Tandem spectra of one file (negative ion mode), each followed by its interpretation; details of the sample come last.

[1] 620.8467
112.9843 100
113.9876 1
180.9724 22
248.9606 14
Likely inorganic or metal-containing ion. Confidence 0.80. Observed at 1.5 min. CE 30.

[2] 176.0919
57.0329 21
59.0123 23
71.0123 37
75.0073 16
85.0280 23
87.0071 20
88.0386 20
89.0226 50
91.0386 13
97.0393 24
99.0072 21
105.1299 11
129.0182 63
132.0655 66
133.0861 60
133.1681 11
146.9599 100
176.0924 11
Tentative composition C7H14NO4-. Another ion of the same compound would help confirm this. Confidence 0.83. Observed at 1.7 min. CE 30.
Peak formulas, by exact mass: 57.0329 C3H5O- | 59.0123 C2H3O2- | 71.0123 C3H3O2- | 75.0073 C2H3O3- | 85.0280 C4H5O2- loss of C3H9NO2 | 87.0071 C3H3O3- loss of C4H11NO | 88.0386 C3H6NO2- loss of C4H8O2 | 89.0226 C3H5O3- loss of C4H9NO | 91.0386 C3H7O3- loss of C4H7NO | 99.0072 C4H3O3- loss of C3H11NO | 132.0655 C5H10NO3- loss of C2H4O | 133.0861 C6H13O3- loss of HNCO | 176.0924 precursor

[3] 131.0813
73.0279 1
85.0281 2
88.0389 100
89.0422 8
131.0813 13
Ion C5H11N2O2-, likely [M-H]- of C5H12N2O2; structure open. Confidence 0.83. Observed at 1.6 min. CE 30.
Peak formulas, by exact mass: 88.0389 C3H6NO2- loss of C2H5N | 131.0813 precursor

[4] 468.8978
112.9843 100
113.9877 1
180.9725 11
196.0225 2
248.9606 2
Reads as salt cluster ion (C7H3O10F6Na3K-). Confidence 0.67. Observed at 1.5 min. CE 30.

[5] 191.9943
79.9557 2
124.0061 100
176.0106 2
Likely Taurine, NCCS(=O)(=O)O (C2H7NO3S, [M-H+HCOONa]-). Class: Organic sulfonic acids and derivatives. Another ion of the same compound would help confirm this. Confidence 0.88. Observed at 1.5 min. CE 30.
Peak formulas, by exact mass: 124.0061 C2H6NO3S- taurine

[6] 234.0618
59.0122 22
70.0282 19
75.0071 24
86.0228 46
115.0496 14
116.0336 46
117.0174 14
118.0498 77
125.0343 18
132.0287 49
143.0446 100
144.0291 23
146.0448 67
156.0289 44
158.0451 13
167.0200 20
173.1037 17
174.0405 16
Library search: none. No confident formula. Precursor loses C2H4O2 to 174.0405. Small ions: 116.0336 C4H6NO3-, 86.0228 C3H4NO2-, 75.0071 C2H3O3-, 70.0282 C3H4NO-, 59.0122 C2H3O2-. Observed at 1.7 min. CE 30.

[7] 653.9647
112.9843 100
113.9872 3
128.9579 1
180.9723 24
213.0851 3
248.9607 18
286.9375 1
Likely inorganic or metal-containing ion. Confidence 0.65. Observed at 1.6 min. CE 30.

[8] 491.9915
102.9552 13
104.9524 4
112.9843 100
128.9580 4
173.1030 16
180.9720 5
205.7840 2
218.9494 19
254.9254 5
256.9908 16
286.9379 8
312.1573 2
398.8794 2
Likely inorganic or metal-containing ion. Confidence 0.65. Observed at 1.6 min. CE 30.

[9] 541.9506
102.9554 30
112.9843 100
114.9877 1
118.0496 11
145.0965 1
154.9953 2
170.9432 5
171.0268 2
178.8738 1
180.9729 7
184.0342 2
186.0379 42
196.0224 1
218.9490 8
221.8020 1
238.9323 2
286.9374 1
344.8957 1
Likely inorganic or metal-containing ion. Confidence 0.65. Observed at 1.5 min. CE 30.

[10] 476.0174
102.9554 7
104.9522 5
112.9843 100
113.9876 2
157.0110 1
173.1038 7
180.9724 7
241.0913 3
Likely inorganic or metal-containing ion. Confidence 0.80. Observed at 1.5 min. CE 30.

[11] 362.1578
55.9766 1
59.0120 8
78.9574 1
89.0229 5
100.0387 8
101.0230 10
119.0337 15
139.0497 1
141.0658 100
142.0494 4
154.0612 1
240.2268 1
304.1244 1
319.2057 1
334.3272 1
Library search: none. Ranked ion formulas (unconfirmed): C12H29NO9P-, score 0.40. Small ions: 59.0120 C2H3O2-. Observed at 1.7 min. CE 30.

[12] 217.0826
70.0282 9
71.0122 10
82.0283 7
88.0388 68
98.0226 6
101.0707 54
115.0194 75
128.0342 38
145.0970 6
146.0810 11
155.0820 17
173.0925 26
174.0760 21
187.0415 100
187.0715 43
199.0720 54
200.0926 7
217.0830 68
Composition C8H13N2O5-; not identified further. Class: Carboxylic acids and derivatives. Confidence 1.00. Observed at 1.6 min. CE 30.
Peak formulas, by exact mass: 70.0282 C3H4NO- | 71.0122 C3H3O2- | 82.0283 C4H4NO- | 88.0388 C3H6NO2- | 98.0226 C4H4NO2- | 101.0707 C4H9N2O- | 128.0342 C5H6NO3- loss of C3H7NO2 | 145.0970 C6H13N2O2- loss of C2O3 | 146.0810 C6H12NO3- loss of C2HNO2 | 155.0820 C7H11N2O2- loss of CH2O3 | 173.0925 C7H13N2O3- loss of CO2 | 174.0760 C7H12NO4- loss of HNCO | 187.0715 C7H11N2O4- loss of CH2O | 199.0720 C8H11N2O4- loss of H2O | 217.0830 precursor

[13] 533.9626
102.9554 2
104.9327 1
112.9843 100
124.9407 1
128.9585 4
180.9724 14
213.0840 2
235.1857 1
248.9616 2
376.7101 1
Likely inorganic or metal-containing ion. Confidence 0.80. Observed at 1.6 min. CE 30.

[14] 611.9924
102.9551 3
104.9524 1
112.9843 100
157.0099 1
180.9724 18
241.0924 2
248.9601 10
Likely inorganic or metal-containing ion. Confidence 0.65. Observed at 1.5 min. CE 30.

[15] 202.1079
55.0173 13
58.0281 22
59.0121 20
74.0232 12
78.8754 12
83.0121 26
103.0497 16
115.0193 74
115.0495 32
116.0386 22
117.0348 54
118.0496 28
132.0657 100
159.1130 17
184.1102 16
Composition C9H16NO4-; not identified further. This scan alone may not settle the call. Confidence 0.90. Observed at 1.6 min. CE 30.
Peak formulas, by exact mass: 55.0173 C3H3O- | 58.0281 C2H4NO- | 59.0121 C2H3O2- | 74.0232 C2H4NO2- | 83.0121 C4H3O2- | 117.0348 C8H5O- loss of CH11NO3 | 118.0496 C4H8NO3- loss of C5H8O | 132.0657 C5H10NO3- loss of C4H6O

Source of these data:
Organism or sample type: Mus musculus
MS platform: Thermo Q Exactive Orbitrap
Method: negative mode
Strain: C57BL/6
Time: day 21 after surgery
Treatment: unilateral ischemia-reperfusion (UIR)
Material: kidney
Data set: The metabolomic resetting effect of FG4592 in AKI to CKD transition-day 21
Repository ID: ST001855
